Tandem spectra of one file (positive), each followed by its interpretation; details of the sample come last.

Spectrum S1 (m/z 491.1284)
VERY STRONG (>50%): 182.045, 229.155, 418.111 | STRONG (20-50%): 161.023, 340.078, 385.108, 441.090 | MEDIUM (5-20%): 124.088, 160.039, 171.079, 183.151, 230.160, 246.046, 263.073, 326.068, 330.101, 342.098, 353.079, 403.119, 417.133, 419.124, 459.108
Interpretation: Not annotated. Retention time: 1.4 min.

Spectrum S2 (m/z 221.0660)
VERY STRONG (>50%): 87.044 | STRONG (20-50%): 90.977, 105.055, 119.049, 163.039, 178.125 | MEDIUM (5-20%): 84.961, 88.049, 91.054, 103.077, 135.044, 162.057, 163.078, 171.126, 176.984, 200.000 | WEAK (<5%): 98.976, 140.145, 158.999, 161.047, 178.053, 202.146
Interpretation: Best ion formula, uncertain: C8H13O7+. Another ion of the same compound would help confirm this. Retention time: 1.4 min.

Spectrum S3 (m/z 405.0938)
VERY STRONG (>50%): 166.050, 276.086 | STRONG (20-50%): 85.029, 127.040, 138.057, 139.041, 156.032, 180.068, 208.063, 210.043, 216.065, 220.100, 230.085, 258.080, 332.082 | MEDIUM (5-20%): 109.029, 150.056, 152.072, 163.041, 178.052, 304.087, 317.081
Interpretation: By mass alone: 109.029 C6H5O2+, 85.029 C4H5O2+. Retention time: 1.4 min.

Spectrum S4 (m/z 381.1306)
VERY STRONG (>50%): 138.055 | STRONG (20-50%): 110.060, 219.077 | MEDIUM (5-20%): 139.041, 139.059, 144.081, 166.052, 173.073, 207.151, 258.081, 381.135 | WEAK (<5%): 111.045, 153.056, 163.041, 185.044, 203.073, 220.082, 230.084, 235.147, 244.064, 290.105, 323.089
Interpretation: Neutral losses: C6H10O5 to 219.077. By mass alone: 144.081 C10H10N+. Tentative formulas, best first: C18H25N2O3S2+ 0.14. Retention time: 1.5 min.

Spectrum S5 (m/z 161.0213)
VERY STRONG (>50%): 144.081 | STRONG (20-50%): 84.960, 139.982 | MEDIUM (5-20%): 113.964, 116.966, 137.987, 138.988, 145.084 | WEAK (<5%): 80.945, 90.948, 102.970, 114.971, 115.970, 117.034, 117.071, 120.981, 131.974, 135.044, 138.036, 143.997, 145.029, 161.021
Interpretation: Reads as inorganic or metal-containing ion. Retention time: 1.5 min.

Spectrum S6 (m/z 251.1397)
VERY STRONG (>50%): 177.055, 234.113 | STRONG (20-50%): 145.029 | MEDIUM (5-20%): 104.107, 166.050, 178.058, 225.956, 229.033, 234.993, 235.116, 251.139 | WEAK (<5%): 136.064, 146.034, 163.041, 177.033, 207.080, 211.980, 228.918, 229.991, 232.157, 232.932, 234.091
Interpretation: [M+H]+ of C13H18N2O3; best candidate, uncertain: COc1cc(C=CC(=O)NCCCN)ccc1O. Retention time: 1.5 min.
Structure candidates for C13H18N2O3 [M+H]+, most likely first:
- COc1cc(C=CC(=O)NCCCN)ccc1O: 0.52
- COc1ccc(C=CC(=O)NCCCN)cc1O (in silico): 0.05
- something else: 0.43
Peak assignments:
- 104.107 C5H14NO+ loss of C8H5NO2
- 166.050 C8H8NO3+ loss of C5H11N
- 177.055 C10H9O3+ loss of C3H10N2
- 234.113 C13H16NO3+ loss of NH3
- 251.139 precursor

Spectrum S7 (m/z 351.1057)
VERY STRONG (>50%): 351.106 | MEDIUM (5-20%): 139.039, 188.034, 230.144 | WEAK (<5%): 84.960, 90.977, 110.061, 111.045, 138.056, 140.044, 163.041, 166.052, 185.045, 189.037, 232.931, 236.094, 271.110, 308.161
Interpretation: The ion is C15H20NaO8+. Another ion of the same compound would help confirm this. Retention time: 1.5 min.

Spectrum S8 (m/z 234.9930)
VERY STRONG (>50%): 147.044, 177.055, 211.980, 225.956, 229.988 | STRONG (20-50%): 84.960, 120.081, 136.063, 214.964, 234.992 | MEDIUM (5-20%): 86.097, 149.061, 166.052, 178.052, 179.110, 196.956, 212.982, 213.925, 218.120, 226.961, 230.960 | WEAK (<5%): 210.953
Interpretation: Reads as inorganic or metal-containing ion. Retention time: 1.5 min.

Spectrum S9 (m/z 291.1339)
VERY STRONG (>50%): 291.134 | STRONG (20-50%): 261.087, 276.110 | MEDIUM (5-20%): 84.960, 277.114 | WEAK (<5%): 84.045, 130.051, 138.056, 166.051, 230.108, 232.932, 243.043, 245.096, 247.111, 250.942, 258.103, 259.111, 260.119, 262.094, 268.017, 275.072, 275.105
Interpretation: Best ion formula, uncertain: C15H19N2O4+. Another ion of the same compound would help confirm this. Retention time: 1.5 min.
Peak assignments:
- 261.087 C13H13N2O4+ loss of C2H6
- 262.094 C13H14N2O4+•
- 276.110 C14H16N2O4+•
- 291.134 precursor

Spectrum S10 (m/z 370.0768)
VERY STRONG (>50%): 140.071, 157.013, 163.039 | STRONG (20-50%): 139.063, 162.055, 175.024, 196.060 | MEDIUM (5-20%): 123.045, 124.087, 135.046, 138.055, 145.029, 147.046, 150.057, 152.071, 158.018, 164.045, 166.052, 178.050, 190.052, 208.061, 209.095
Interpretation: Ion C15H16NO10+, likely [M+H]+ of C15H15NO10; structure open. Retention time: 1.5 min.
Peak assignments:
- 138.055 C7H8NO2+
- 139.063 C7H9NO2+•
- 140.071 C7H10NO2+
- 145.029 C9H5O2+
- 152.071 C8H10NO2+
- 157.013 C6H5O5+
- 162.055 C9H8NO2+
- 163.039 C9H7O3+
- 175.024 C6H7O6+ loss of C9H9NO4
- 178.050 C9H8NO3+ loss of C6H8O7
- 196.060 C9H10NO4+ loss of C6H6O6
- 208.061 C10H10NO4+ loss of C5H6O6

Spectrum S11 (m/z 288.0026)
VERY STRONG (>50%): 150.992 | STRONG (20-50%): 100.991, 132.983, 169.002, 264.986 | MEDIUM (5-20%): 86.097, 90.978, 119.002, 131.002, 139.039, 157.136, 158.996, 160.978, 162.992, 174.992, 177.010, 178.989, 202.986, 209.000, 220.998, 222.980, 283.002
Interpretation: Reads as calcium adduct ion (CaC9H9N2O5Na+). Retention time: 1.6 min.

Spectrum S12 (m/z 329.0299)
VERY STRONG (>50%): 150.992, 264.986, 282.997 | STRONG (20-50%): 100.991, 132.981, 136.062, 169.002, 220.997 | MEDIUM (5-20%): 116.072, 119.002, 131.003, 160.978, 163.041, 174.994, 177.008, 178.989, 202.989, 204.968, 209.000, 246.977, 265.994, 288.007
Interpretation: Reads as calcium adduct ion (CaC10H13N2O8+). Retention time: 1.6 min.

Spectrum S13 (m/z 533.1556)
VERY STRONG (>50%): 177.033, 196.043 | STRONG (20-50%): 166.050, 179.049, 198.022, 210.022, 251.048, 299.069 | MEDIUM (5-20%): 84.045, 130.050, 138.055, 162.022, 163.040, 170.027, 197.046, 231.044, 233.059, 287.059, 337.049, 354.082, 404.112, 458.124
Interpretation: Ion C20H29N4O11S+, likely [M+H]+ of C20H28N4O11S; structure open. Retention time: 1.6 min.
Peak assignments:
- 84.045 C4H6NO+
- 130.050 C5H8NO3+
- 138.055 C7H8NO2+
- 162.022 C5H8NO3S+
- 163.040 C9H7O3+
- 166.050 C8H8NO3+
- 170.027 C7H8NO2S+
- 196.043 C9H10NO2S+
- 198.022 C8H8NO3S+
- 210.022 C9H8NO3S+
- 299.069 C12H15N2O5S+
- 404.112 C15H22N3O8S+ loss of C5H7NO3
- 458.124 C18H24N3O9S+ loss of C2H5NO2

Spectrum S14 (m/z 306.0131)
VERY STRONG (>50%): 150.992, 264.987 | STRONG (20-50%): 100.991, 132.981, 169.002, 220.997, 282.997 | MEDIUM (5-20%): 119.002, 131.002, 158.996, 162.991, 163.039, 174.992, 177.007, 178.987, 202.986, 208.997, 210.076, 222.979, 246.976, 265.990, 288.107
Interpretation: Reads as iron adduct ion (FeC6H15N2O7Na+). Retention time: 1.6 min.

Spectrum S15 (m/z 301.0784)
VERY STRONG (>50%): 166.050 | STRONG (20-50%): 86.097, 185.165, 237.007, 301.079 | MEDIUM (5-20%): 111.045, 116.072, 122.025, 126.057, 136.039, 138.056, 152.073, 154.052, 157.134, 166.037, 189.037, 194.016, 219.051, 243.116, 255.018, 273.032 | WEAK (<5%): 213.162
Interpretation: By mass alone: 138.056 C7H8NO2+, 86.097 C5H12N+. Commonly read as 86.097 (leucine or isoleucine immonium), though other structures fit. Retention time: 1.6 min.

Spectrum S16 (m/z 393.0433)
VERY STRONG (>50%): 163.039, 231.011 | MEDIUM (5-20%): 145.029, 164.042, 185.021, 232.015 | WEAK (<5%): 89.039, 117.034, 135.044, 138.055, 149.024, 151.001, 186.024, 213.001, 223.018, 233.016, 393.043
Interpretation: [M+Na]+ of C15H14O11; best candidate, uncertain: 2-O-Caffeoylhydroxycitric acid, O=C(O)CC(O)(C(=O)O)C(OC(=O)C=Cc1ccc(O)c(O)c1)C(=O)O. Retention time: 1.6 min.
Structure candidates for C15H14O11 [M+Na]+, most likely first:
- 2-O-Caffeoylhydroxycitric acid, O=C(O)CC(O)(C(=O)O)C(OC(=O)C=Cc1ccc(O)c(O)c1)C(=O)O: 0.59
- something else: 0.41
Peak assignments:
- 145.029 C9H5O2+
- 163.039 C9H7O3+
- 185.021 C9H6NaO3+
- 231.011 C6H8NaO8+ loss of C9H6O3
- 393.043 precursor

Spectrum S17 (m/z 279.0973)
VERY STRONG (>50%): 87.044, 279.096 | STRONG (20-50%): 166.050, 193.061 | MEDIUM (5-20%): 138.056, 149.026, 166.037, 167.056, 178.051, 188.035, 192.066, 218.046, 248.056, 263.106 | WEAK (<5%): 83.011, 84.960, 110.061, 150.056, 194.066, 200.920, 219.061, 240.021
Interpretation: Best ion formula, uncertain: C13H15N2O5+. Retention time: 1.6 min.
Peak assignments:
- 87.044 C4H7O2+ loss of C9H8N2O3
- 110.061 C6H8NO+ loss of C7H7NO4
- 166.037 C7H6N2O3+•
- 166.050 C8H8NO3+ loss of C5H7NO2
- 178.051 C9H8NO3+ loss of C4H7NO2
- 188.035 C10H6NO3+ loss of C3H9NO2
- 192.066 C10H10NO3+ loss of C3H5NO2
- 193.061 C9H9N2O3+ loss of C4H6O2
- 218.046 C11H8NO4+ loss of C2H7NO
- 248.056 C12H10NO5+ loss of CH5N
- 279.096 precursor

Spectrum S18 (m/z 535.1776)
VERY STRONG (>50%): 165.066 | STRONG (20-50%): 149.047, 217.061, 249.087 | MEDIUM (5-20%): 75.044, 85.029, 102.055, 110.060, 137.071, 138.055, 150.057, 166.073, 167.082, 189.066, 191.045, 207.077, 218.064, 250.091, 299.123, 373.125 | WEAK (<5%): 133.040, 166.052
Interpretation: By mass alone: 102.055 C4H8NO2+, 85.029 C4H5O2+, 75.044 C3H7O2+. Retention time: 1.6 min.

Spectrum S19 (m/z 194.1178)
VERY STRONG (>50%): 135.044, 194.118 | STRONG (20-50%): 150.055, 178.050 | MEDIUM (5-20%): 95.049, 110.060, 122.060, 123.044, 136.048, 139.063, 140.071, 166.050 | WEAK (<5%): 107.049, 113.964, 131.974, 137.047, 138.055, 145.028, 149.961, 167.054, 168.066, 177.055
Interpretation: Ion C11H16NO2+, likely [M+H]+ of C11H15NO2; structure open. Retention time: 1.6 min.
Peak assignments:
- 95.049 C6H7O+ loss of C5H9NO
- 107.049 C7H7O+ loss of C4H9NO
- 110.060 C6H8NO+ loss of C5H8O
- 122.060 C7H8NO+ loss of C4H8O
- 123.044 C7H7O2+ loss of C4H9N
- 135.044 C8H7O2+ loss of C3H9N
- 138.055 C7H8NO2+ loss of C4H8
- 139.063 C7H9NO2+•
- 140.071 C7H10NO2+ loss of C4H6
- 150.055 C8H8NO2+ loss of C3H8
- 194.118 precursor

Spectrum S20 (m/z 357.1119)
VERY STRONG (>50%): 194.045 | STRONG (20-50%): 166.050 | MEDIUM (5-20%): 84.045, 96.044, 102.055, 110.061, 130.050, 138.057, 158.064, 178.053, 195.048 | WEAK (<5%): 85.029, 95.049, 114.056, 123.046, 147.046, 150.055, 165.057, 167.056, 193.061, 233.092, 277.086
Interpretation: By mass alone: 130.050 C5H8NO3+, 102.055 C4H8NO2+, 84.045 C4H6NO+. Commonly read as 84.045 (glutamate or glutamine fragment), though other structures fit. Retention time: 1.7 min.

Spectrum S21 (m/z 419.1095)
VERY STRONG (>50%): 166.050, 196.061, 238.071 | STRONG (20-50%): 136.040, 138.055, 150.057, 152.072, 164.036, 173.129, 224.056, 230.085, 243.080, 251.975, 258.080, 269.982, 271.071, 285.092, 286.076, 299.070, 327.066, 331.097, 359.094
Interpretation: Reads as calcium adduct ion (CaC15H25NO10+). Retention time: 1.7 min.

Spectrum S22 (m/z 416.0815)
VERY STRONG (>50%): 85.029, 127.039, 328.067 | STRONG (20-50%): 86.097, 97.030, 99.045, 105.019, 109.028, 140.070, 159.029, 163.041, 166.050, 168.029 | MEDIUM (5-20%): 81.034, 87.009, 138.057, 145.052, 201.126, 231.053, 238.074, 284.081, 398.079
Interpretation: Ion C16H18NO12+, likely [M+H]+ of C16H17NO12; structure open. This scan alone may not settle the call. Retention time: 1.7 min.
Peak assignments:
- 81.034 C5H5O+
- 85.029 C4H5O2+
- 86.097 C5H12N+
- 87.009 C3H3O3+
- 97.030 C5H5O2+
- 99.045 C5H7O2+
- 105.019 C3H5O4+
- 109.028 C6H5O2+
- 127.039 C6H7O3+
- 140.070 C7H10NO2+
- 145.052 C9H7NO+•
- 159.029 C6H7O5+
- 166.050 C8H8NO3+
- 168.029 C7H6NO4+
- 231.053 C12H9NO4+•
- 328.067 C13H14NO9+ loss of C3H4O3

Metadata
Source: Zea mays
Mass spectrometer: Q-Exactive
Preparation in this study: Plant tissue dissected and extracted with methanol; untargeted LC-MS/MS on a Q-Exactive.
Treatment: untreated control
Material: corn plant tissue
Extract: methanol
Title: Corn-Bacillus Interaction V
